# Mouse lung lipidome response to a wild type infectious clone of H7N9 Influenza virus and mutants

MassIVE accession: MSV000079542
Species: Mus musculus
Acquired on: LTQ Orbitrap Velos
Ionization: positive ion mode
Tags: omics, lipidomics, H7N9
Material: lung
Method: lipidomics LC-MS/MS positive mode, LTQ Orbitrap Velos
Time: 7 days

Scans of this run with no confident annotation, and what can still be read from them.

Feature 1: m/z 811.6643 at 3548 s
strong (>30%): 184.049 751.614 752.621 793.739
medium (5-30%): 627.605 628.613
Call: Best ion formula, uncertain: C47H92N2O6P+. This ion alone may not settle the call.

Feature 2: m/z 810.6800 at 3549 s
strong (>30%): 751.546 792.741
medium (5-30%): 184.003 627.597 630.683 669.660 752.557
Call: Best ion formula, uncertain: C48H92NO8+. A better scan would help confirm this. Much of the strong signal is not assigned to this ion.

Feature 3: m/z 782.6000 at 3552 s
strong (>30%): 184.072 [C5H15NO4P+] 641.582 [C43H77O3+]
medium (5-30%): 146.981 361.272 [C23H37O3+] 362.275 363.278 389.303 [C25H41O3+] 390.306 391.309 599.494 723.475
weak (<5%): 393.296 [C24H41O4+] 577.514 [C37H69O4+]
Call: Best ion formula, uncertain: C45H85NO7P+. A better scan would help confirm this.

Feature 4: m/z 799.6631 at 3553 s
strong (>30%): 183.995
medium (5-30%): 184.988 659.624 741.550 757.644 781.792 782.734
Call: Composition C46H92N2O6P+; not identified further. A better scan would help confirm this.

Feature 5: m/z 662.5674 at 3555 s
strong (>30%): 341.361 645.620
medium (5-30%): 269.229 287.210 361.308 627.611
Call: Composition C41H76NO5+; not identified further. A better scan would help confirm this. Much of the strong signal is not assigned to this ion.

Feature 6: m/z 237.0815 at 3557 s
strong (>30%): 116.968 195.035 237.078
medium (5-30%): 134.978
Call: Likely calcium adduct ion: CaC8H21O3S+.

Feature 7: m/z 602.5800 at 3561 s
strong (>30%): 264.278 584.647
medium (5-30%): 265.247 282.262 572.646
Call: Composition C40H76NO2+; not identified further. A better scan would help confirm this. Much of the strong signal is not assigned to this ion.

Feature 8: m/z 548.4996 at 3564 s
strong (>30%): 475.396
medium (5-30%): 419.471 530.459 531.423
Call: Composition C35H66NO3+; not identified further. A better scan would help confirm this. Much of the strong signal is not assigned to this ion.

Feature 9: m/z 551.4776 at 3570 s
strong (>30%): 267.209 [C20H27+]
medium (5-30%): 123.116 [C9H15+] 171.116 [C13H15+] 185.131 [C14H17+] 197.131 [C15H17+] 211.147 [C16H19+]
weak (<5%): 95.085 [C7H11+] 109.101 [C8H13+] 183.116 [C14H15+] 225.162 [C17H21+]
Call: Best ion formula, uncertain: C38H63O2+.
Chance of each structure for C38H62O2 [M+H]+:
  0.18 CCCCCCCCCCCCCCCCCC(=O)OCC=C(C)C=CC=C(C)C=CC1=C(C)C=CCC1(C)C (in silico)
  0.82 something else

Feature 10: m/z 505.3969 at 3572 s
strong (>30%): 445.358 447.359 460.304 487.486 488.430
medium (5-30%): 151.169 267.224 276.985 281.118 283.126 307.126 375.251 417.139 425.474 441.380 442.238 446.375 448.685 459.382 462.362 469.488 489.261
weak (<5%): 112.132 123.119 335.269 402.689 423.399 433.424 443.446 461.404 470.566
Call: Best ion formula, uncertain: C30H53N2O4+. A better scan would help confirm this.

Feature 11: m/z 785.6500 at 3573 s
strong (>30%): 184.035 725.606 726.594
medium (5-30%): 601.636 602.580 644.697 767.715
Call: Best ion formula, uncertain: C45H90N2O6P+. A better scan would help confirm this.

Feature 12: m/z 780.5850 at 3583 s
strong (>30%): 389.350 392.347 420.351
medium (5-30%): 361.297 [C23H39NO2+•] 364.299 [C26H38N+] 421.018 639.662 762.660
Call: Best ion formula, uncertain: C45H83NO7P+.

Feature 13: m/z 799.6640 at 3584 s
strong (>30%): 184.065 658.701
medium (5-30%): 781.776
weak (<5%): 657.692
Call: Likely the lipid PE-Cer 44:2;O2 (C46H91N2O6P, [M+H]+). A better scan would help confirm this.

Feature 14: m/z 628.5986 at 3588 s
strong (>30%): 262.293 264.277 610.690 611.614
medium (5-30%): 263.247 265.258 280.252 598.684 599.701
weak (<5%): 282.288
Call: Composition C42H78NO2+; not identified further. A better scan would help confirm this. Much of the strong signal is not assigned to this ion.

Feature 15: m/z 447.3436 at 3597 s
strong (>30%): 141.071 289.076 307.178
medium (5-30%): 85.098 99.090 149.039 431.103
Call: Best ion formula, uncertain: C28H47O4+. A better scan would help confirm this. Much of the strong signal is not assigned to this ion.

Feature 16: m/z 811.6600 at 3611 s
strong (>30%): 183.955 751.628 [C44H89NaO5P+ (loss of CH4N2O)] 752.588 [C42H84NNaO6P+ (loss of C3H9N)]
medium (5-30%): 627.647 [C41H84N2Na+] 628.584 793.733
Call: Best ion formula, uncertain: C45H93N2NaO6P+.
